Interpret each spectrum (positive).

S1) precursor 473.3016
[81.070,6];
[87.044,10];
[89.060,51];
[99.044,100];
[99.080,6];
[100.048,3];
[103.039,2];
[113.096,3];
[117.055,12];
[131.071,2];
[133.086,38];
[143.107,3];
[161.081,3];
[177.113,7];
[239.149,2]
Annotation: Ranked ion formulas (unconfirmed): C25H46O6P+ (90% of fragment height). Low-mass fragments fit 133.086 C6H13O3+, 117.055 C5H9O3+, 99.080 C6H11O+, 99.044 C5H7O2+, 89.060 C4H9O2+, 87.044 C4H7O2+, 81.070 C6H9+. Possible markers: 133.086 (polyethylene glycol unit), 89.060 (polyethylene glycol unit). RT 6.4 min.

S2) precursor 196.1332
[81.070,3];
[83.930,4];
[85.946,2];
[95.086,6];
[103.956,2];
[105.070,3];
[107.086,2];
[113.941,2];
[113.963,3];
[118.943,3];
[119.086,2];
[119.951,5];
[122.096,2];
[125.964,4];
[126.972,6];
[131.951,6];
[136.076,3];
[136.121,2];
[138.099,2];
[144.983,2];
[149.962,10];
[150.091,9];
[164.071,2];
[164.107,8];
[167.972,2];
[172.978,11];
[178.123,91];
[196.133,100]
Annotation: The ion is C11H18NO2+. This scan alone may not settle the call. RT 6.3 min.
Peak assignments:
  196.133 = precursor
  178.123 = C11H16NO+ (H2O lost)
  164.107 = C10H14NO+ (CH4O lost)
  150.091 = C9H12NO+ (C2H6O lost)
  95.086 = C7H11+ (C4H7NO2 lost)

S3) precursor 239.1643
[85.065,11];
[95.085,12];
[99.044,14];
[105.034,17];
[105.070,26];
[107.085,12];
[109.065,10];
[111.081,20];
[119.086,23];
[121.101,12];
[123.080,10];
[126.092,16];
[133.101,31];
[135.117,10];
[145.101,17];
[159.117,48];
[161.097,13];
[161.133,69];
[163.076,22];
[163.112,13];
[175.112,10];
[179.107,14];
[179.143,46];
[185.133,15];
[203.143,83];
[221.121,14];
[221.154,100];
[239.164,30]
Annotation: Likely formula C14H22O3 ([M+H]+, ion C14H23O3+). RT 6.6 min.
Peak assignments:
  239.164 = precursor
  221.154 = C14H21O2+ (H2O lost)
  203.143 = C14H19O+ (2 H2O lost)
  185.133 = C14H17+ (3 H2O lost)
  179.143 = C12H19O+ (C2H4O2 lost)
  179.107 = C11H15O2+ (C3H8O lost)
  175.112 = C12H15O+ (C2H8O2 lost)
  163.112 = C11H15O+ (C3H8O2 lost)
  161.133 = C12H17+ (C2H6O3 lost)
  161.097 = C11H13O+ (C3H10O2 lost)
  159.117 = C12H15+ (C2H8O3 lost)
  145.101 = C11H13+ (C3H10O3 lost)
  135.117 = C10H15+ (C4H8O3 lost)
  133.101 = C10H13+ (C4H10O3 lost)
  123.080 = C8H11O+ (C6H12O2 lost)
  121.101 = C9H13+ (C5H10O3 lost)
  119.086 = C9H11+ (C5H12O3 lost)
  111.081 = C7H11O+ (C7H12O2 lost)
  109.065 = C7H9O+ (C7H14O2 lost)
  107.085 = C8H11+ (C6H12O3 lost)
  105.070 = C8H9+ (C6H14O3 lost)
  105.034 = C7H5O+ (C7H18O2 lost)
  99.044 = C5H7O2+ (C9H16O lost)
  95.085 = C7H11+ (C7H12O3 lost)
  85.065 = C5H9O+ (C9H14O2 lost)

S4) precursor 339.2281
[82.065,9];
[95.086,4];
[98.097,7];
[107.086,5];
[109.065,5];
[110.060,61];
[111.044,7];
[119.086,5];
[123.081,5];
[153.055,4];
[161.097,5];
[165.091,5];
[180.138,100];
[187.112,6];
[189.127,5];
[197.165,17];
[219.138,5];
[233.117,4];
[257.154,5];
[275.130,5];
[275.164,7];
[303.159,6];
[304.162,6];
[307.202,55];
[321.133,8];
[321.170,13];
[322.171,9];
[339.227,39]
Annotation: Likely formula C18H30N2O4 ([M+H]+, ion C18H31N2O4+). RT 6.4 min.
Peak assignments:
  339.227 = precursor
  307.202 = C17H27N2O3+ (CH4O lost)
  275.164 = C17H23O3+ (CH8N2O lost)
  257.154 = C17H21O2+ (CH10N2O2 lost)
  219.138 = C14H19O2+ (C4H12N2O2 lost)
  197.165 = C11H21N2O+ (C7H10O3 lost)
  189.127 = C13H17O+ (C5H14N2O3 lost)
  180.138 = C11H18NO+ (C7H13NO3 lost)
  165.091 = C10H13O2+ (C8H18N2O2 lost)
  161.097 = C11H13O+ (C7H18N2O3 lost)
  153.055 = C8H9O3+ (C10H22N2O lost)
  123.081 = C8H11O+
  119.086 = C9H11+
  111.044 = C6H7O2+
  110.060 = C6H8NO+
  109.065 = C7H9O+
  107.086 = C8H11+
  98.097 = C6H12N+
  95.086 = C7H11+
  82.065 = C5H8N+

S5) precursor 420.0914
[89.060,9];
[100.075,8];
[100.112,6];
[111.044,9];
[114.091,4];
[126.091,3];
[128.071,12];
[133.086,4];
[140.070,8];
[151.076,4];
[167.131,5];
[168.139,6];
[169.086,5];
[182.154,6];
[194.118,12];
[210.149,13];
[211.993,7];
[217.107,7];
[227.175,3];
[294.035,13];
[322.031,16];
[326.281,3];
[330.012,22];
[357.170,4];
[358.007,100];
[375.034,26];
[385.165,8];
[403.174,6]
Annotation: Neutral losses: C2H7N to 375.034. Low-mass fragments fit 169.086 C9H13O3+, 168.139 C10H18NO+, 140.070 C7H10NO2+, 128.071 C6H10NO2+, 111.044 C6H7O2+, 100.112 C6H14N+, 100.075 C5H10NO+, 89.060 C4H9O2+. RT 6.1 min.

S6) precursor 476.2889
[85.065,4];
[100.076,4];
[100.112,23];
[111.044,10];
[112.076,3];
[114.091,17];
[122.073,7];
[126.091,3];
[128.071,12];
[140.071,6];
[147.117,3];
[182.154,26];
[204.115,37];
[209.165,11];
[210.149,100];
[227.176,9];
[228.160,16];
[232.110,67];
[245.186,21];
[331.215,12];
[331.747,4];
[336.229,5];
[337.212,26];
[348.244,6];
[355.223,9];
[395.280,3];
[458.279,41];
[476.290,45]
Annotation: Ranked ion formulas (unconfirmed): C27H39N3NaO3+ (97% of fragment height). Neutral losses: H2O to 458.279. Low-mass fragments fit 140.071 C7H10NO2+, 128.071 C6H10NO2+, 114.091 C6H12NO+, 111.044 C6H7O2+, 100.112 C6H14N+. RT 6.5 min.

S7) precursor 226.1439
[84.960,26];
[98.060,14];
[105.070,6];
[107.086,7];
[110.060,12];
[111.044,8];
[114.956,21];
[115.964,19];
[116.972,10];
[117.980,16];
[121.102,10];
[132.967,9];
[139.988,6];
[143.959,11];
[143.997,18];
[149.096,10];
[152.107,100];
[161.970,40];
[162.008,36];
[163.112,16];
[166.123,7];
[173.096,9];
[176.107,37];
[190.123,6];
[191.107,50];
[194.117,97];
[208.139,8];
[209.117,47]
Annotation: Likely formula C12H19NO3 ([M+H]+, ion C12H20NO3+). RT 6.3 min.
Peak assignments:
  209.117 = C12H17O3+ (NH3 lost)
  194.117 = C11H16NO2+ (CH4O lost)
  191.107 = C12H15O2+ (H2O + NH3 lost)
  190.123 = C12H16NO+ (2 H2O lost)
  176.107 = C11H14NO+ (CH6O2 lost)
  173.096 = C12H13O+ (2 H2O + NH3 lost)
  166.123 = C10H16NO+ (C2H4O2 lost)
  163.112 = C11H15O+ (CH5NO2 lost)
  152.107 = C9H14NO+ (C3H6O2 lost)
  149.096 = C10H13O+ (C2H7NO2 lost)
  121.102 = C9H13+ (C3H7NO3 lost)
  111.044 = C6H7O2+ (C6H13NO lost)
  110.060 = C6H8NO+ (C6H12O2 lost)
  107.086 = C8H11+ (C4H9NO3 lost)
  105.070 = C8H9+ (C4H11NO3 lost)
  98.060 = C5H8NO+ (C7H12O2 lost)

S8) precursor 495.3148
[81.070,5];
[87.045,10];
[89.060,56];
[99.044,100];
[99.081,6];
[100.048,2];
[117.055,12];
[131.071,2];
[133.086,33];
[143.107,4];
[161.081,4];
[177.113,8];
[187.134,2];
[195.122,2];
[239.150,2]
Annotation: Low-mass fragments fit 133.086 C6H13O3+, 117.055 C5H9O3+, 99.081 C6H11O+, 99.044 C5H7O2+, 89.060 C4H9O2+, 87.045 C4H7O2+. Possible markers: 133.086 (polyethylene glycol unit), 89.060 (polyethylene glycol unit). RT 6.5 min.

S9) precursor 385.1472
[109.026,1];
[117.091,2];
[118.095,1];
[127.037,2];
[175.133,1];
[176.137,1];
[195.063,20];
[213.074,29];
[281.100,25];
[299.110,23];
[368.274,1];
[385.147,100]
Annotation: [M+Na]+ of C16H26O9, probably CC(O)CC(=O)OC(C)CC(=O)OC(C)CC(=O)OC(C)CC(=O)O. RT 6.3 min.
Structure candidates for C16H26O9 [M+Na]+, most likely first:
  CC(O)CC(=O)OC(C)CC(=O)OC(C)CC(=O)OC(C)CC(=O)O (0.78)
  something else (0.22)
Peak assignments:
  385.147 = precursor
  299.110 = C12H20NaO7+ (C4H6O2 lost)
  281.100 = C12H18NaO6+ (C4H8O3 lost)
  213.074 = C8H14NaO5+ (C8H12O4 lost)
  195.063 = C8H12NaO4+ (C8H14O5 lost)
  127.037 = C4H8NaO3+
  117.091 = C6H13O2+

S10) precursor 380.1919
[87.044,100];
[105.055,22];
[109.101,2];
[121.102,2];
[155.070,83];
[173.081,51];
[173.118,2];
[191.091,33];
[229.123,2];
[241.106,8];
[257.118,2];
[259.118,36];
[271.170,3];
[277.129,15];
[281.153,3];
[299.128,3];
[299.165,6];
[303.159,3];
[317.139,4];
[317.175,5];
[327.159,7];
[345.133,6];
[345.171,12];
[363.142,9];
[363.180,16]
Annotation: [M+NH4]+ of C16H26O9, probably CC(O)CC(=O)OC(C)CC(=O)OC(C)CC(=O)OC(C)CC(=O)O. Likely class: Carboxylic acids and derivatives. RT 6.4 min.
Structure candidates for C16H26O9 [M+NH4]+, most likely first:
  CC(O)CC(=O)OC(C)CC(=O)OC(C)CC(=O)OC(C)CC(=O)O (0.70)
  something else (0.30)
Peak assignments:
  277.129 = C12H21O7+ (C4H9NO2 lost)
  259.118 = C12H19O6+ (C4H11NO3 lost)
  191.091 = C8H15O5+ (C8H15NO4 lost)
  173.081 = C8H13O4+
  155.070 = C8H11O3+
  105.055 = C4H9O3+
  87.044 = C4H7O2+

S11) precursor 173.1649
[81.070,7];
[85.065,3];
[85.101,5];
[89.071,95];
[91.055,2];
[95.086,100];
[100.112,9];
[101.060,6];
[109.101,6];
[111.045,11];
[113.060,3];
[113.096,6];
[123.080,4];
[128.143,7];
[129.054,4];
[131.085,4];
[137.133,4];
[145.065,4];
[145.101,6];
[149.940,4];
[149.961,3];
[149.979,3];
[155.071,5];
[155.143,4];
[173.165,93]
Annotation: Likely formula C9H20N2O ([M+H]+, ion C9H21N2O+). RT 6.6 min.
Peak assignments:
  173.165 = precursor
  128.143 = C8H18N+ (CH3NO lost)
  113.096 = C7H13O+ (C2H8N2 lost)
  109.101 = C8H13+ (CH8N2O lost)
  100.112 = C6H14N+ (C3H7NO lost)
  95.086 = C7H11+ (C2H10N2O lost)
  89.071 = C3H9N2O+ (C6H12 lost)
  85.101 = C6H13+ (C3H8N2O lost)
  81.070 = C6H9+ (C3H12N2O lost)

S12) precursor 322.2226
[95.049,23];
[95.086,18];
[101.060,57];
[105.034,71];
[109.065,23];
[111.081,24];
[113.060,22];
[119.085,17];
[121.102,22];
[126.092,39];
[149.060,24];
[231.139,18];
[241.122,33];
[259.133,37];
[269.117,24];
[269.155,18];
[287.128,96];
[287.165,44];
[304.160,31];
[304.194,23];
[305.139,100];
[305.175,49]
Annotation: Best ion formula, uncertain: C15H32NO6+. This scan alone may not settle the call. RT 6.6 min.

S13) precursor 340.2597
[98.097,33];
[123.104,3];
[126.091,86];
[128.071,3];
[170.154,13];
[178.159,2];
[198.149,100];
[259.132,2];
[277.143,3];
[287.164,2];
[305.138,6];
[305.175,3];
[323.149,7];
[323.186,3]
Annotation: Best ion formula, uncertain: C18H34N3O3+. RT 6.5 min.
Peak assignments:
  198.149 = C11H20NO2+ (C7H14N2O lost)
  170.154 = C10H20NO+ (C8H14N2O2 lost)
  126.091 = C7H12NO+
  98.097 = C6H12N+

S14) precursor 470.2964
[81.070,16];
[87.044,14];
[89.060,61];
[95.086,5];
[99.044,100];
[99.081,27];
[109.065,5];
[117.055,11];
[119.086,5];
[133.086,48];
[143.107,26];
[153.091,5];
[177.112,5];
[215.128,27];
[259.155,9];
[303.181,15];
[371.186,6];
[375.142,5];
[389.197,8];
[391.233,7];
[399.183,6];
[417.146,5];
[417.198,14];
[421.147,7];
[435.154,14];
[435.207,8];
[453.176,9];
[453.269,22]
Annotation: Likely formula C21H40O10 ([M+NH4]+, ion C21H44NO10+). RT 6.4 min.
Peak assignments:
  453.269 = C21H41O10+ (NH3 lost)
  391.233 = C19H35O8+ (C2H9NO2 lost)
  215.128 = C11H19O4+
  177.112 = C8H17O4+
  153.091 = C9H13O2+
  143.107 = C8H15O2+
  133.086 = C6H13O3+
  119.086 = C9H11+
  117.055 = C5H9O3+
  109.065 = C7H9O+
  99.081 = C6H11O+
  99.044 = C5H7O2+
  95.086 = C7H11+
  89.060 = C4H9O2+
  87.044 = C4H7O2+
  81.070 = C6H9+

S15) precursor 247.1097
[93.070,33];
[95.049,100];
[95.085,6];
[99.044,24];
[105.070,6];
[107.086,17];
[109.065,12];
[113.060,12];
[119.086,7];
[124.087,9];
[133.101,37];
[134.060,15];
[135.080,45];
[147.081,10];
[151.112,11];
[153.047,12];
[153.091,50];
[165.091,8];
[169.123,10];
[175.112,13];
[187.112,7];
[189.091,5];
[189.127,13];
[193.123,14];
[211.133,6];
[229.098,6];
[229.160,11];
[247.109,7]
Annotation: Ranked ion formulas (unconfirmed): C11H20O4P+ (76% of fragment height). Low-mass fragments fit 169.123 C10H17O2+, 165.091 C10H13O2+, 153.091 C9H13O2+, 151.112 C10H15O+, 133.101 C10H13+, 119.086 C9H11+, 113.060 C6H9O2+, 109.065 C7H9O+, 107.086 C8H11+, 105.070 C8H9+, 99.044 C5H7O2+, 95.085 C7H11+, 95.049 C6H7O+, 93.070 C7H9+. RT 6.6 min.

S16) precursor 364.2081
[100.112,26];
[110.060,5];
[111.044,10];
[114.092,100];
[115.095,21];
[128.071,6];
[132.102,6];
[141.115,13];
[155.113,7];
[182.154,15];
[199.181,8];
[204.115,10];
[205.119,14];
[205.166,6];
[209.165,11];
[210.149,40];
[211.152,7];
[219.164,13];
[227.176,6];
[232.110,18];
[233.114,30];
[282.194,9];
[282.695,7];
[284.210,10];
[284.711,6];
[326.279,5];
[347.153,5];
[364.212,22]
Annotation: Ranked ion formulas (unconfirmed): C15H30N3O7+ (80% of fragment height). Low-mass fragments fit 132.102 C6H14NO2+, 128.071 C6H10NO2+, 114.092 C6H12NO+, 111.044 C6H7O2+, 100.112 C6H14N+. RT 6.2 min.

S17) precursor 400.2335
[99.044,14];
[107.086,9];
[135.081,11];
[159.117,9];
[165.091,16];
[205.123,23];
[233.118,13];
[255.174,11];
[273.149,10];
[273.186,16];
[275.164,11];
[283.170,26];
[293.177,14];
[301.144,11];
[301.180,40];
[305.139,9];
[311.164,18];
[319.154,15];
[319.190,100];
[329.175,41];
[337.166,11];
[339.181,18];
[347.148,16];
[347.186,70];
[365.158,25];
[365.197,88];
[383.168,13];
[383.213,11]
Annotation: Likely formula C20H30O7 ([M+NH4]+, ion C20H34NO7+). RT 6.1 min.
Peak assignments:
  365.197 = C20H29O6+ (H2O + NH3 lost)
  347.186 = C20H27O5+ (2 H2O + NH3 lost)
  339.181 = C18H27O6+ (C2H7NO lost)
  337.166 = C18H25O6+ (C2H9NO lost)
  329.175 = C20H25O4+ (H9NO3 lost)
  319.190 = C19H27O4+ (CH7NO3 lost)
  319.154 = C18H23O5+ (C2H11NO2 lost)
  311.164 = C20H23O3+ (H11NO4 lost)
  305.139 = C17H21O5+ (C3H13NO2 lost)
  301.180 = C19H25O3+ (CH9NO4 lost)
  301.144 = C18H21O4+ (C2H13NO3 lost)
  283.170 = C19H23O2+ (CH11NO5 lost)
  275.164 = C17H23O3+ (C3H11NO4 lost)
  273.186 = C18H25O2+ (C2H9NO5 lost)
  273.149 = C17H21O3+ (C3H13NO4 lost)
  255.174 = C18H23O+ (C2H11NO6 lost)
  205.123 = C13H17O2+ (C7H17NO5 lost)
  165.091 = C10H13O2+
  159.117 = C12H15+
  135.081 = C9H11O+
  107.086 = C8H11+
  99.044 = C5H7O2+

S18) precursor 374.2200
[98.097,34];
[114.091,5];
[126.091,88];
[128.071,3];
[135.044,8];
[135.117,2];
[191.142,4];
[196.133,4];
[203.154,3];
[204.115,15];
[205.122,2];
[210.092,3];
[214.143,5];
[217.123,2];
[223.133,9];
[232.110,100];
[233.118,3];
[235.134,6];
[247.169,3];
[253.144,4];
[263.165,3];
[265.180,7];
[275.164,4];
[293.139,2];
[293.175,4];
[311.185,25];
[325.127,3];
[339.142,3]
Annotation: Low-mass fragments fit 126.091 C7H12NO+, 98.097 C6H12N+. RT 6.5 min.

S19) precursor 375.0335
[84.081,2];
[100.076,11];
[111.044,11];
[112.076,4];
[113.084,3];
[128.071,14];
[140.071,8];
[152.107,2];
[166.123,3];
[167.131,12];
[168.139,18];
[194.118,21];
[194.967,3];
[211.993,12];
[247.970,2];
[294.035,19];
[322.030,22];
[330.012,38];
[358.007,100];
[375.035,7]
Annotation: Ranked ion formulas (unconfirmed): C11H12N4O9P+ (75% of fragment height); C15H17Cl2N2O3S+ (94% of fragment height). If right, neutral C11H11N4O9P, [M+H]+. Under C11H12N4O9P+: peaks explained: 358.007 C11H9N3O9P+, 330.012 C10H9N3O8P+, 140.071 C7H10NO2+, 111.044 C6H7O2+. Neutral losses: NH3 to 358.007, CH3NO to 330.012. RT 6.1 min.

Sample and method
Source given for the study: environmental samples
Mass spectrometer: Q Exactive
Study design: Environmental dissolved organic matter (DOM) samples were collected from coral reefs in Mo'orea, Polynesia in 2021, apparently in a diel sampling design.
Setting: coral reef
Material: reef water dissolved organic matter
Dataset: Moorea2021 Diel PearlJam Recharge
